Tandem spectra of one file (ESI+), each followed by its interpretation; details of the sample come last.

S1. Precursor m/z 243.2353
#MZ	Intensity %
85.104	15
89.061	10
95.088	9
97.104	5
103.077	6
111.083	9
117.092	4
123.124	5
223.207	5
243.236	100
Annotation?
Best ion formula, uncertain: C15H31O2+. RT 7.3 min.

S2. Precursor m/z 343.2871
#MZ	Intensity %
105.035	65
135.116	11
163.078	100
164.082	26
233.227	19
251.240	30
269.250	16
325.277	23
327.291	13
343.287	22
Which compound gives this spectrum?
Best ion formula, uncertain: C20H39O4+. Estimated probability 0.57. RT 7.2 min.
Fragment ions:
105.035 C7H5O+
135.116 C10H15+
233.227 C17H29+
251.240 C17H31O+ (loss of C3H8O3)
269.250 C17H33O2+ (loss of C3H6O2)
325.277 C20H37O3+ (loss of H2O)
343.287 C20H39O4+ (precursor)

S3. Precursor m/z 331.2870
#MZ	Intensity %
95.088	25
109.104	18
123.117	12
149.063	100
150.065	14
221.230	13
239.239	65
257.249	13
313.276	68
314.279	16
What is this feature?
The ion is C19H39O4+. Likely class: Glycerolipids. Estimated probability 1.00. RT 7.2 min.
Fragment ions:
95.088 C7H11+
123.117 C9H15+
221.230 C16H29+
239.239 C16H31O+ (loss of C3H8O3)
257.249 C16H33O2+ (loss of C3H6O2)
313.276 C19H37O3+ (loss of H2O)

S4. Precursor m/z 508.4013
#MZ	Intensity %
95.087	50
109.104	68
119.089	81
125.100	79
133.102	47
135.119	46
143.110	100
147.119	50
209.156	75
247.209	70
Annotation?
Best ion formula, uncertain: C30H54NO5+. The call may need more than this one scan. Estimated probability 0.59. RT 7.1 min.
Fragment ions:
95.087 C7H11+
133.102 C10H13+
135.119 C10H15+
147.119 C11H15+
209.156 C13H21O2+
247.209 C17H27O+

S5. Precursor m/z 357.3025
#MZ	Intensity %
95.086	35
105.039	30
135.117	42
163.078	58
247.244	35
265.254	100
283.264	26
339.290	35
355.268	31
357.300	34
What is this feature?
A weak lead: MG 18:1, C21H40O4, [M+H]+. Estimated probability 0.53. RT 7.4 min.
Fragment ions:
95.086 C7H11+
135.117 C10H15+
247.244 C18H31+
265.254 C18H33O+ (loss of C3H8O3)
283.264 C18H35O2+ (loss of C3H6O2)
339.290 C21H39O3+ (loss of H2O)
357.300 C21H41O4+ (precursor)

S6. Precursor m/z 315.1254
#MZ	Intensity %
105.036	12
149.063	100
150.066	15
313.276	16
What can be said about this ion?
Best ion formula, uncertain: C18H19O5+. Another ion of the same compound would help confirm this. Estimated probability 0.89. RT 7.2 min.
Fragment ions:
149.063 C9H9O2+

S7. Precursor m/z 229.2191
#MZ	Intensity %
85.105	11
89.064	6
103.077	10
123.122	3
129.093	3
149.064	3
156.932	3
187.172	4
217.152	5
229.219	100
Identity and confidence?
Best ion formula, uncertain: C14H29O2+. RT 7.0 min.

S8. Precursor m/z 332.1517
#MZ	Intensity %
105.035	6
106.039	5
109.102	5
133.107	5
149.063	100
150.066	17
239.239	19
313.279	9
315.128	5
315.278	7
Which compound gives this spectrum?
Tentatively Diethylene glycol dibenzoate, O=C(OCCOCCOC(=O)c1ccccc1)c1ccccc1 (C18H18O5, [M+NH4]+). Likely class: Benzene and substituted derivatives. Estimated probability 0.65. RT 7.4 min.
Fragment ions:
105.035 C7H5O+
109.102 C8H13+
149.063 C9H9O2+
315.128 C18H19O5+ (loss of NH3)
Possible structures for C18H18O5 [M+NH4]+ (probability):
Diethylene glycol dibenzoate, O=C(OCCOCCOC(=O)c1ccccc1)c1ccccc1: 65%
not listed: 35%

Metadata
Source: Homo sapiens
Instrument: maXis
Preparation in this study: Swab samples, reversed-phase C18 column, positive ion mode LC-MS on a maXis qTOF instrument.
Sample metadata: method: C18 column, positive mode, maXis; material: swab, ear
Study: Surferbiome Morocco
